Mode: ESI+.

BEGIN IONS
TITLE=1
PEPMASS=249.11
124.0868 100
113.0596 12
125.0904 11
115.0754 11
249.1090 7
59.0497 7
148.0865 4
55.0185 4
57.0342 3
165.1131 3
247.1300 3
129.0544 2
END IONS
Small ions: 124.0868 C6H10N3+, 115.0754 C6H11O2+, 59.0497 C3H7O+. RT 12.5 min.

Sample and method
Organism or sample type: Streptomyces griseoflavus
Mass spectrometer: Q Exactive
Study design: LC-MS analysis of a liquid chromatography purified hormaomycin sample from Streptomyces griseoflavus W384. The single run serves as a reference for the natural product hormaomycin.
Preparation in this study: LC-purified hormaomycin analysed on a Q Exactive mass spectrometer.
This injection: material: hormaomycin (LC purified); run type: standard; strain: W384; method: Q Exactive
Study: hormaomycin (Streptomyces griseoflavus W384)
Accession: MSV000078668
